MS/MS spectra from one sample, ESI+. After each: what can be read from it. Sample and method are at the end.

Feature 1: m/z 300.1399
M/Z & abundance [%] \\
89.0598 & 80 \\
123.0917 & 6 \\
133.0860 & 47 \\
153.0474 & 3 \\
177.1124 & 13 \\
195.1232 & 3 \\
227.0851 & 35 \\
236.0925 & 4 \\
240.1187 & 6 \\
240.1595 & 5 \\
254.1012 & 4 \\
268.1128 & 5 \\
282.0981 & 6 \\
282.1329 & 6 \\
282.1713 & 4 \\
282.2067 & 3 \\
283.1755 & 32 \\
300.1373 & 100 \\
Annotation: Fragments with one fitting formula: 89.0598 C4H9O2+. Commonly read as 89.0598 (polyethylene glycol unit), though other structures fit. Observed at 2.4 min.

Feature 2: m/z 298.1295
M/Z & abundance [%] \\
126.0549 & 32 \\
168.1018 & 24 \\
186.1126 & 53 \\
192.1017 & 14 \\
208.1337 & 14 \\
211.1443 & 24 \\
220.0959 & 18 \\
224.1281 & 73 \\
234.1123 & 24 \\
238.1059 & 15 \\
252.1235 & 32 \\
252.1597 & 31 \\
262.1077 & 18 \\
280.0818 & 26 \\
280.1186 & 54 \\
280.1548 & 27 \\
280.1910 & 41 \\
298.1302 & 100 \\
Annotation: Fragments: 280.1186 C14H18NO5+, 252.1235 C13H18NO4+, 224.1281 C12H18NO3+, 186.1126 C9H16NO3+, 168.1018 C9H14NO2+, 126.0549 C6H8NO2+. C14H20NO6+; most likely C14H19NO6 as [M+H]+. No structure assigned. Estimated probability 0.81. Observed at 2.6 min.

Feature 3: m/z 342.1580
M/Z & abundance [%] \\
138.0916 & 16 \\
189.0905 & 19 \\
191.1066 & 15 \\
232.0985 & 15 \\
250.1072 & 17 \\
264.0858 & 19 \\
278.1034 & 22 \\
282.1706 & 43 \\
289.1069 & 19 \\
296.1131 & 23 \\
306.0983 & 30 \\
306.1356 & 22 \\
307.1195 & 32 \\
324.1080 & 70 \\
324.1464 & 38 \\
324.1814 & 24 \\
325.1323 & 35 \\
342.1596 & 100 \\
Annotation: Mass differences fit NH3 to 325.1323, H2O to 324.1464. Fragments with one fitting formula: 138.0916 C8H12NO+. Observed at 2.6 min.

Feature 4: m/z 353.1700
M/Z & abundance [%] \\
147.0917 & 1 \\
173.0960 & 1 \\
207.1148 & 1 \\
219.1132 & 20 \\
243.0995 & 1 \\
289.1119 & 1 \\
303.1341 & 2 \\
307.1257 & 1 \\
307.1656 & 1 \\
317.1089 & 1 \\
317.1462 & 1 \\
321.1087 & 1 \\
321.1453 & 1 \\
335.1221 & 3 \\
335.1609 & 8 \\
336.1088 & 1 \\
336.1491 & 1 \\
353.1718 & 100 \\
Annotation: Formula candidates: C17H25N2O6+ (score 0.89, explains 58%). If right, neutral C17H24N2O6, [M+H]+. If C17H25N2O6+: fragment formulas: 335.1609 C17H23N2O5+, 321.1453 C16H21N2O5+, 307.1656 C16H23N2O4+, 303.1341 C16H19N2O4+, 219.1132 C12H15N2O2+, 173.0960 C12H13O+. Observed at 2.6 min.

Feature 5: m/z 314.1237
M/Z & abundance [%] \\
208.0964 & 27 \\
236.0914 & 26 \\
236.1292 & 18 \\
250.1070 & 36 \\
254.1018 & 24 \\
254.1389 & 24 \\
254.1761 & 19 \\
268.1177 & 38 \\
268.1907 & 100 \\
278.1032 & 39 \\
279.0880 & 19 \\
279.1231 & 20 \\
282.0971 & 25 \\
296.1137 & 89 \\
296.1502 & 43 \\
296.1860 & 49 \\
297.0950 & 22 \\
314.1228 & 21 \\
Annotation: Fragments: 296.1137 C14H18NO6+, 278.1032 C14H16NO5+. Composition C14H20NO7+; not identified further. Estimated probability 1.00. Observed at 2.6 min.

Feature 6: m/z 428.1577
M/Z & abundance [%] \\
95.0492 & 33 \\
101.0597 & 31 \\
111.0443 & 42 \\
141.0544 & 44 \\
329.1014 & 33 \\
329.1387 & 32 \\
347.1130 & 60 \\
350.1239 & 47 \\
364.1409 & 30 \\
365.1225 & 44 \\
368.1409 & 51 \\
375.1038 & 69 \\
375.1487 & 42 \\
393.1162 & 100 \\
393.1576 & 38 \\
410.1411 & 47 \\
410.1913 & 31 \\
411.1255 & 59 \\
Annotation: Mass differences fit CH2O2 + H2O to 364.1409. Fragments with one fitting formula: 141.0544 C7H9O3+, 111.0443 C6H7O2+, 101.0597 C5H9O2+, 95.0492 C6H7O+. Observed at 2.6 min.

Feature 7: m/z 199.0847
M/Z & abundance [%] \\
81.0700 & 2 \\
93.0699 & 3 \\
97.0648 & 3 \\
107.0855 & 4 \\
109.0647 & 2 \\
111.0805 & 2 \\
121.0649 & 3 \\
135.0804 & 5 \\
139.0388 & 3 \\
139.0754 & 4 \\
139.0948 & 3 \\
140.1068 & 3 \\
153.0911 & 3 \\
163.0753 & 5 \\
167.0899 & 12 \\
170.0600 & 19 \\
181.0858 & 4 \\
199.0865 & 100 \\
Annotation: Fragments with one fitting formula: 139.0388 C7H7O3+, 135.0804 C9H11O+, 121.0649 C8H9O+, 109.0647 C7H9O+, 107.0855 C8H11+, 97.0648 C6H9O+, 93.0699 C7H9+, 81.0700 C6H9+. Observed at 2.6 min.

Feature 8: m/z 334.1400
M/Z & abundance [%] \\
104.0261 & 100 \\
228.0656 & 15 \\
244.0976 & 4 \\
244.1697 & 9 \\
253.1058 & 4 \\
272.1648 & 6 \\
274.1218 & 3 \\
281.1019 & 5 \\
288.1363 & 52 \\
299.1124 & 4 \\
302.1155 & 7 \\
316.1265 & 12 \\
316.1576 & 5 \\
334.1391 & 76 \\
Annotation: Likely metal adduct ion. Estimated probability 0.54. Observed at 2.7 min.

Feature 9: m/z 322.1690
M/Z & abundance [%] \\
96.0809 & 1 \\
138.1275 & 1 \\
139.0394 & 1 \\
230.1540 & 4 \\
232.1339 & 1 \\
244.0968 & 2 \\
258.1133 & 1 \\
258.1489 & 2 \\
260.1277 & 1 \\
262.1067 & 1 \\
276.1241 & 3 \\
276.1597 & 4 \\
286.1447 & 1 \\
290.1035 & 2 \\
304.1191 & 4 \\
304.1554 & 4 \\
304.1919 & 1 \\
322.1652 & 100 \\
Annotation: Reads as calcium adduct ion (CaC16H28NO3+). Estimated probability 0.58. Observed at 2.7 min.

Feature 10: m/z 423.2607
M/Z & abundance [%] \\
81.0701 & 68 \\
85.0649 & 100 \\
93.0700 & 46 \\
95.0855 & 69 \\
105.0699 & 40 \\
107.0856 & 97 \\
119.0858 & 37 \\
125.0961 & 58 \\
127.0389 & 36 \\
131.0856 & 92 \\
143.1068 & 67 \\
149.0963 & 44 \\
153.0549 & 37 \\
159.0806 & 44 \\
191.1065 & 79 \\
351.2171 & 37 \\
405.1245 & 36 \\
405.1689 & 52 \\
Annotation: Assigned ions: 131.0856 C10H11+, 107.0856 C8H11+, 85.0649 C5H9O+. Ion formula probably C20H39O9+. Estimated probability 0.75. Observed at 2.8 min.

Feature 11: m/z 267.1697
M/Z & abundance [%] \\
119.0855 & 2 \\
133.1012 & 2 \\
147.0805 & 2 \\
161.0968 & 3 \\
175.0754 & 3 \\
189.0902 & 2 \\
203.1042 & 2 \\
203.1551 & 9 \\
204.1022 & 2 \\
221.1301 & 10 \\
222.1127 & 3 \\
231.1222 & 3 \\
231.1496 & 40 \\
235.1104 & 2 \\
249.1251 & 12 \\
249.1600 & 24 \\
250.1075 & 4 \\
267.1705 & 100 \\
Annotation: Peaks explained: 249.1600 C14H21N2O2+, 231.1496 C14H19N2O+, 203.1551 C13H19N2+. C14H23N2O3+; most likely C14H22N2O3 as [M+H]+. No structure assigned. Estimated probability 0.87. Observed at 2.9 min.

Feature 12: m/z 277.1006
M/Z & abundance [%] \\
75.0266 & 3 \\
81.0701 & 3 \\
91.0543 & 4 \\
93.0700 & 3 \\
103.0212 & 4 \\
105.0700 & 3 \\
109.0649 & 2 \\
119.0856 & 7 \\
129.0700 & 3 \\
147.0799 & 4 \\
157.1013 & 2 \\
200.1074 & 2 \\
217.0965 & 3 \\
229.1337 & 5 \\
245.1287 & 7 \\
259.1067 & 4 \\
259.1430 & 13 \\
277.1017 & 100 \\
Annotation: Fragments with one fitting formula: 157.1013 C12H13+, 129.0700 C10H9+, 119.0856 C9H11+, 109.0649 C7H9O+, 105.0700 C8H9+, 93.0700 C7H9+, 91.0543 C7H7+, 81.0701 C6H9+. Commonly read as 91.0543 (benzyl or tropylium), though other structures fit. Observed at 2.9 min.

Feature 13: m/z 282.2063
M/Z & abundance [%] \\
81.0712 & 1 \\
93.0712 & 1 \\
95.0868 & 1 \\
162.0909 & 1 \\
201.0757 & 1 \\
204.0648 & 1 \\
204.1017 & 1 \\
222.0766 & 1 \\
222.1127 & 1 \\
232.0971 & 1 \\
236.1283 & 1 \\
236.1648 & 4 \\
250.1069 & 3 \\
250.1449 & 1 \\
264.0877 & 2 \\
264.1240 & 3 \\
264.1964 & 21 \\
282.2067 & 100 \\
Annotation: Main product ions: 264.1964 C16H26NO2+, 236.1648 C14H22NO2+. C16H28NO3+; most likely C16H27NO3 as [M+H]+. No structure assigned. Estimated probability 0.84. Observed at 3.0 min.

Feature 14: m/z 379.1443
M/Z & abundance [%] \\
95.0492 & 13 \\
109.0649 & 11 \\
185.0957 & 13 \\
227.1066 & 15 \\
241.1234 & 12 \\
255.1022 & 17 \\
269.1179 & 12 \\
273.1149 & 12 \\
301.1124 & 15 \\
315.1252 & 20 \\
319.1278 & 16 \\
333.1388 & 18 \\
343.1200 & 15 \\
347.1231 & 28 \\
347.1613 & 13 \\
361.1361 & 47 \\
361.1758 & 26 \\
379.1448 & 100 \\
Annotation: Mass differences fit CH2O2 to 333.1388. Fragments with one fitting formula: 109.0649 C7H9O+, 95.0492 C6H7O+. Observed at 3.0 min.

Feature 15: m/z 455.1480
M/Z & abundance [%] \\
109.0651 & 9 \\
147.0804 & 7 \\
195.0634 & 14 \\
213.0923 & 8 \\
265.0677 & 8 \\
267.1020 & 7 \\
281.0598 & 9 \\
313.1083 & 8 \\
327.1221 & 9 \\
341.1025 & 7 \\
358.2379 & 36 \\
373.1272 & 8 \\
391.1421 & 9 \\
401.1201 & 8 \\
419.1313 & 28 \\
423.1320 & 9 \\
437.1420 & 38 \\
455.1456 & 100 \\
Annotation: Fragments with one fitting formula: 109.0651 C7H9O+. Observed at 3.1 min.

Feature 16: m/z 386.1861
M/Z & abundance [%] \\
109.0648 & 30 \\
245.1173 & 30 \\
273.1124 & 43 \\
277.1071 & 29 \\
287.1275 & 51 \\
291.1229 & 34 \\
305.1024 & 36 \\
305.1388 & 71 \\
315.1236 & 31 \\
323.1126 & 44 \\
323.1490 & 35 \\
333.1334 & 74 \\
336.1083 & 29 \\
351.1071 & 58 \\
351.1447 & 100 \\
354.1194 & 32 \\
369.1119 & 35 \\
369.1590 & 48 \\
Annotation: Reads as calcium adduct ion (CaC17H32NO6+). Estimated probability 0.66. Observed at 3.3 min.

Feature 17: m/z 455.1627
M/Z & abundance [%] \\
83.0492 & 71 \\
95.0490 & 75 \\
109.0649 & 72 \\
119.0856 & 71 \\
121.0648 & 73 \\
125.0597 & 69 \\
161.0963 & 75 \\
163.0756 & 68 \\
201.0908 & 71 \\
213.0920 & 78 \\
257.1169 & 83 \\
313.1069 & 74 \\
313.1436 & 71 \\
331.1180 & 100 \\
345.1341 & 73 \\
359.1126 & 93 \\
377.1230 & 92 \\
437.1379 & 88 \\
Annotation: Peaks explained: 257.1169 C16H17O3+, 95.0490 C6H7O+. Ion formula probably C22H29FO7P+. Estimated probability 0.52. Observed at 3.4 min.
Structure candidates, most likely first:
- 30% Betamethasone phosphate, CC1CC2C3CCC4=CC(=O)C=CC4(C)C3(F)C(O)CC2(C)C1(O)C(=O)COP(=O)(O)O as [M+H-H2O]+
- 5% CC1CC2C3CCC4=CC(=O)C=CC4(C)C3(F)C(O)CC2(C)C2(COP(=O)(O)O2)C1=O as [M+H]+
- 5% CC1CC2C3CCC4=CC(=O)C=CC4(C)C3(F)C(O)CC2(C)C1(O[P+](=O)[O-])C(=O)CO as [M+H]+
- 60% none of these

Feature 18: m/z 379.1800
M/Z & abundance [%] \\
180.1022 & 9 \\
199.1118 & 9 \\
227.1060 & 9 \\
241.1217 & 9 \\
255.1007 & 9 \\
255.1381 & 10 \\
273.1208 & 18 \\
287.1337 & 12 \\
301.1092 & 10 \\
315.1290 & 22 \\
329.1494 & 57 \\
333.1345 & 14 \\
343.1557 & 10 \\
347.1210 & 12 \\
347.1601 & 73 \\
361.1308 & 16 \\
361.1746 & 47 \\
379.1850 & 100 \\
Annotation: Reads as calcium adduct ion (CaC16H34NO4Cl+). Estimated probability 0.57. Observed at 3.5 min.

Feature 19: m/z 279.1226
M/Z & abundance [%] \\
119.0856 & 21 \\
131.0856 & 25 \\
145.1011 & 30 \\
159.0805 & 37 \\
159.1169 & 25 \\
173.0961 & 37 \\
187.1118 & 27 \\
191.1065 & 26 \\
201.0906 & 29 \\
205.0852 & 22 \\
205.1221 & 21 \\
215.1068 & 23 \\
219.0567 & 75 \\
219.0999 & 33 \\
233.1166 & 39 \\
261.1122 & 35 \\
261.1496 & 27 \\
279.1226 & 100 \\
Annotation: Fragment formulas: 261.1122 C15H17O4+, 233.1166 C14H17O3+, 173.0961 C12H13O+, 159.0805 C11H11O+. Composition C15H19O5+; not identified further. Estimated probability 1.00. Observed at 3.8 min.

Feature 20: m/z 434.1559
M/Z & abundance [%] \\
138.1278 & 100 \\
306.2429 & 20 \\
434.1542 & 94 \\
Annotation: Formula candidates: C20H24N3O8+ (score 0.58, explains 89%). If right, neutral C20H23N3O8, [M+H]+. Fragments with one fitting formula: 138.1278 C9H16N+. Observed at 4.1 min.

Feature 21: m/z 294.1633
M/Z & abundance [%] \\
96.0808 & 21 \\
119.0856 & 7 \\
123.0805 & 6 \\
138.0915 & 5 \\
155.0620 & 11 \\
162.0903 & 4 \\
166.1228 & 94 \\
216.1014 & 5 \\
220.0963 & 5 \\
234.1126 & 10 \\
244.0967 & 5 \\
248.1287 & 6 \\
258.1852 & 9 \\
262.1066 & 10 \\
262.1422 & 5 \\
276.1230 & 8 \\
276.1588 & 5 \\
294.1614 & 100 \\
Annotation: Fragments with one fitting formula: 166.1228 C10H16NO+, 138.0915 C8H12NO+, 123.0805 C8H11O+, 119.0856 C9H11+, 96.0808 C6H10N+. Observed at 4.1 min.

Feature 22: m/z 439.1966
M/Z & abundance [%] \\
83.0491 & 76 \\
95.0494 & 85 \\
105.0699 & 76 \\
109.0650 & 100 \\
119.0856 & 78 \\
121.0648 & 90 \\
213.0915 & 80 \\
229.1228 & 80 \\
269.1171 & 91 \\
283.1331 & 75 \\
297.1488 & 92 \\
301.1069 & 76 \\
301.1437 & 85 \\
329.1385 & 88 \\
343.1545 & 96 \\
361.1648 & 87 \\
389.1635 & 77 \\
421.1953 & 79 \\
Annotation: Main product ions: 361.1648 C20H25O6+, 343.1545 C20H23O5+, 329.1385 C19H21O5+, 297.1488 C19H21O3+, 121.0648 C8H9O+, 109.0650 C7H9O+. Ion formula probably C22H31O9+. Estimated probability 0.57. Observed at 4.2 min.

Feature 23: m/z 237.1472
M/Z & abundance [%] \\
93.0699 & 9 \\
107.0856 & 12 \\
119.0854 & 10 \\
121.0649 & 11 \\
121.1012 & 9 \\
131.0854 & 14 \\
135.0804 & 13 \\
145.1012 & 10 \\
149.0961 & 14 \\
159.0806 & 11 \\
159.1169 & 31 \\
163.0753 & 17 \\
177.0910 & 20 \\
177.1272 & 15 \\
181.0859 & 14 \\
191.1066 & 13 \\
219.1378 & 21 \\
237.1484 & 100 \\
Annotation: Main product ions: 219.1378 C14H19O2+, 181.0859 C10H13O3+, 177.1272 C12H17O+, 177.0910 C11H13O2+, 163.0753 C10H11O2+, 159.1169 C12H15+. C14H21O3+; most likely C14H20O3 as [M+H]+. No structure assigned. Estimated probability 0.88. Observed at 4.3 min.

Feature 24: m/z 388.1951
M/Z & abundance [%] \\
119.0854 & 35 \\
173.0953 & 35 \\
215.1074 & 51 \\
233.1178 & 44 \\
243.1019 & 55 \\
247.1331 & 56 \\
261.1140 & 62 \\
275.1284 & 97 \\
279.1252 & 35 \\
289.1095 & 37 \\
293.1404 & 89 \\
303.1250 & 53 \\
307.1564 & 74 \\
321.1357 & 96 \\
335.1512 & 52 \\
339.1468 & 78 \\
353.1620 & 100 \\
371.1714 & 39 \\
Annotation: Fragments with one fitting formula: 119.0854 C9H11+. Observed at 4.4 min.

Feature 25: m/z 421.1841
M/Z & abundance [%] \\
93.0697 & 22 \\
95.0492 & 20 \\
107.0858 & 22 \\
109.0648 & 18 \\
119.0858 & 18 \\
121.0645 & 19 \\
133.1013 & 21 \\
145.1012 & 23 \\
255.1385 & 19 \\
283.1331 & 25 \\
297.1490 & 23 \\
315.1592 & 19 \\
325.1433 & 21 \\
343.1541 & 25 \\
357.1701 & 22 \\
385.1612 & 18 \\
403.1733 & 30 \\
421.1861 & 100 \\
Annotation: Fragments: 343.1541 C20H23O5+, 283.1331 C18H19O3+. C22H29O8+; most likely C22H28O8 as [M+H]+. No structure assigned. Estimated probability 0.83. Observed at 4.4 min.

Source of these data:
Source given for the study: environmental samples
Instrument: Q Exactive
Study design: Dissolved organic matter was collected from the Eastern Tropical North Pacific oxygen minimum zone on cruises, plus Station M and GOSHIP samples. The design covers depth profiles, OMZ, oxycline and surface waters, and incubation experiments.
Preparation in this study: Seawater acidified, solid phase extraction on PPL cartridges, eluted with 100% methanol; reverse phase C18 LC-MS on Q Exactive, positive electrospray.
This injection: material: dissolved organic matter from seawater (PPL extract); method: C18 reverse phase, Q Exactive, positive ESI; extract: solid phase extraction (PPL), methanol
Study: Lab ETNP 2017 and 2018
